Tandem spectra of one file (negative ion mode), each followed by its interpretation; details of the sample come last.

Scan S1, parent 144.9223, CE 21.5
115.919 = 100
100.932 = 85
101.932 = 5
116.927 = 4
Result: Likely inorganic or metal-containing ion. Estimated probability 0.80. Elutes at 7.7 min.

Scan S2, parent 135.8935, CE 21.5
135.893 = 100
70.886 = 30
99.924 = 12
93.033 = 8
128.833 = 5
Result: Likely inorganic or metal-containing ion. Estimated probability 0.65. Elutes at 7.9 min.

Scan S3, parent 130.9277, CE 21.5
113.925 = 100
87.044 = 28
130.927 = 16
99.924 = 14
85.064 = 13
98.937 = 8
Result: Likely inorganic or metal-containing ion. Estimated probability 0.80. Elutes at 7.9 min.

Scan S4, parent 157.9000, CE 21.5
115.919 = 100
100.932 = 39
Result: Likely inorganic or metal-containing ion. Estimated probability 0.80. Elutes at 7.7 min.

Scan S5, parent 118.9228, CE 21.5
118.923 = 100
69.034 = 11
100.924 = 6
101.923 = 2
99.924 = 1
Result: Likely inorganic or metal-containing ion. A better scan would help confirm this. Estimated probability 0.78. Elutes at 7.8 min.

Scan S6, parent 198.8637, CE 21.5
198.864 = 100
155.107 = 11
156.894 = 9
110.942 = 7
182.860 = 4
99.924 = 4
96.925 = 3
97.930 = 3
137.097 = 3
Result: Likely inorganic or metal-containing ion. Estimated probability 0.80. The spectrum may be mixed. Elutes at 7.8 min.

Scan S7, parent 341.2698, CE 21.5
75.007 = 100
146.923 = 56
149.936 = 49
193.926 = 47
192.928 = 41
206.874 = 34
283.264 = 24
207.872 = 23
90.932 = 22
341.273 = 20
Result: The ion is C20H37O4-. Much of the strong signal is not assigned to this ion. The spectrum may be mixed. Elutes at 7.8 min.

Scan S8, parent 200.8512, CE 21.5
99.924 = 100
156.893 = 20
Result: Likely inorganic or metal-containing ion. A better scan would help confirm this. Estimated probability 0.78. The spectrum may be mixed. Elutes at 7.8 min.

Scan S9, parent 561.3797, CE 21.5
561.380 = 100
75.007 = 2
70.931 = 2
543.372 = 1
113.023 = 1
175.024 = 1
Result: Ion C33H53O7-, likely [M-H]- of C33H54O7; structure open. Elutes at 7.8 min.

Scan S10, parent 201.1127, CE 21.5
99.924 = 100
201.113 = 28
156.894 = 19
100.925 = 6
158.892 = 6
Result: Likely inorganic or metal-containing ion. Estimated probability 0.80. The spectrum may be mixed. Elutes at 7.8 min.

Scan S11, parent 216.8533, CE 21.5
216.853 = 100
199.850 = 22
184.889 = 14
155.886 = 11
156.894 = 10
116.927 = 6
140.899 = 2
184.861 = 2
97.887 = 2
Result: Likely inorganic or metal-containing ion. Estimated probability 0.80. Elutes at 7.9 min.

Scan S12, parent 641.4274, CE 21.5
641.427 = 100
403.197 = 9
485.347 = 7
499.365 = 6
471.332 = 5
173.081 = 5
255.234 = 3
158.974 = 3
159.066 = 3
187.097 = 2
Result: Best ion formula, uncertain: C35H61O10-. Elutes at 7.9 min.
Assigned peaks: 159.066: C7H11O4-; 187.097: C9H15O4-; 403.197: C19H31O9-; 471.332: C26H47O7-; 485.347: C27H49O7-; 499.365: C28H51O7-; 641.427: C35H61O10- (precursor)

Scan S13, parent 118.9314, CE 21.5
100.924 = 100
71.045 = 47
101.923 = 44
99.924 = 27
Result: Likely inorganic or metal-containing ion. Estimated probability 0.80. The spectrum may be mixed. Elutes at 7.9 min.

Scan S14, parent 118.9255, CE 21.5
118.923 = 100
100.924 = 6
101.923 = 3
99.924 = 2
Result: Likely inorganic or metal-containing ion. Estimated probability 0.80. The spectrum may be mixed. Elutes at 7.7 min.

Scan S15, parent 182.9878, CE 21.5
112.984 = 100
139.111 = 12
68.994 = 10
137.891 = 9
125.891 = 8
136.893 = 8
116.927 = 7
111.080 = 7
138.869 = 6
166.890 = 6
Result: Likely inorganic or metal-containing ion. Estimated probability 0.80. Elutes at 7.9 min.

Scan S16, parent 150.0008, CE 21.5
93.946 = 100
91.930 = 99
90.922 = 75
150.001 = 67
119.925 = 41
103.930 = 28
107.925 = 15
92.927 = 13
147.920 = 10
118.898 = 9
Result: Likely inorganic or metal-containing ion. Estimated probability 0.80. The spectrum may be mixed. Elutes at 7.9 min.

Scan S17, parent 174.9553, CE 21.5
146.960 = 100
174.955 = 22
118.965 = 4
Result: Likely inorganic or metal-containing ion. Estimated probability 0.80. Elutes at 7.7 min.

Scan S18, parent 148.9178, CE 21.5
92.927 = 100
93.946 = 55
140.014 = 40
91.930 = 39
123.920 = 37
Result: Likely inorganic or metal-containing ion. Estimated probability 0.65. Elutes at 7.8 min.

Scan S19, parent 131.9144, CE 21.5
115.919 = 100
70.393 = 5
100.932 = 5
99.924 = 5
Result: Likely inorganic or metal-containing ion. A better scan would help confirm this. Estimated probability 0.78. Elutes at 7.8 min.

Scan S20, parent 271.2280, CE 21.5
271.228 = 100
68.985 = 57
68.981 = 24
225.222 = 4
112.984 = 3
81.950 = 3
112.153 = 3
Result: Best ion formula, uncertain: C16H31O3-. A better scan would help confirm this. Elutes at 7.9 min.

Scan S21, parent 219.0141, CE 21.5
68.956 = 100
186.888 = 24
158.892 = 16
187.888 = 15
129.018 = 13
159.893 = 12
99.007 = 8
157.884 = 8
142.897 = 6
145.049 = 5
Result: Likely inorganic or metal-containing ion. Estimated probability 0.65. Elutes at 7.9 min.

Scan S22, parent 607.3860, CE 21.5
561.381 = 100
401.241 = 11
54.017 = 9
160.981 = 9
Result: Best ion formula, uncertain: C34H55O9-. Estimated probability 0.89. Elutes at 7.9 min.
Assigned peaks: 561.381: C33H53O7-

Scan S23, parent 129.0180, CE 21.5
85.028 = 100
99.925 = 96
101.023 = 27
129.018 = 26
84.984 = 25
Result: Likely inorganic or metal-containing ion. Estimated probability 0.80. The spectrum may be mixed. Elutes at 7.9 min.

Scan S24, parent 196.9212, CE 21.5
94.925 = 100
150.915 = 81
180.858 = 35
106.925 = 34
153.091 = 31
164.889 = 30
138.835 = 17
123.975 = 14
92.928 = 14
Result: Likely inorganic or metal-containing ion. Estimated probability 0.80. Elutes at 7.7 min.

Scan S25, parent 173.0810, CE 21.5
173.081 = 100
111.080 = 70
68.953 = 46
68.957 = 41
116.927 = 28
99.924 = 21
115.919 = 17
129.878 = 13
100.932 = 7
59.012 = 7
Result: Likely inorganic or metal-containing ion. A better scan would help confirm this. Estimated probability 0.78. Elutes at 7.9 min.

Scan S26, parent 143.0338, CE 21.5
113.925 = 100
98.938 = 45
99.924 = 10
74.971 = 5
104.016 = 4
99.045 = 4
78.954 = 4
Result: Likely inorganic or metal-containing ion. Estimated probability 0.80. The spectrum may be mixed. Elutes at 7.8 min.

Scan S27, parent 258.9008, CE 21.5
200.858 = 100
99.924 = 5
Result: Likely inorganic or metal-containing ion. A better scan would help confirm this. Estimated probability 0.78. Elutes at 7.8 min.

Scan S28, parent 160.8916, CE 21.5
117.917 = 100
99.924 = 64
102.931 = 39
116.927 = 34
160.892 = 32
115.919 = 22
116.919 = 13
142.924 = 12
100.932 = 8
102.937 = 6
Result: Likely inorganic or metal-containing ion. Estimated probability 0.80. The spectrum may be mixed. Elutes at 7.8 min.

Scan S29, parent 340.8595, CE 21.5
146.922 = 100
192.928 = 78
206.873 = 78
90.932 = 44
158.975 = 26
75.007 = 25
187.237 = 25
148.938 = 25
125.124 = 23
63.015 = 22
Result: Likely inorganic or metal-containing ion. Estimated probability 0.80. Elutes at 7.9 min.

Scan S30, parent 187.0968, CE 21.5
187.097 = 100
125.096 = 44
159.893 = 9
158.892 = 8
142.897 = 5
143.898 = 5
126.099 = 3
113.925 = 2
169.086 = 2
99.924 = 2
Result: Likely inorganic or metal-containing ion. A better scan would help confirm this. Estimated probability 0.78. Elutes at 7.9 min.

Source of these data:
Source: Solanum lycopersicum
Mass spectrometer: Thermo Q Exactive Plus Orbitrap
Study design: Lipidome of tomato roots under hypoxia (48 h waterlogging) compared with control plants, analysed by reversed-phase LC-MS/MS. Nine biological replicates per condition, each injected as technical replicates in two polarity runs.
Sample: treatment: hypoxia (48 h waterlogging); strain: Moneymaker; material: roots; extract: isopropanol/chloroform/methanol lipid extraction; method: C30 reversed phase, negative mode
Project: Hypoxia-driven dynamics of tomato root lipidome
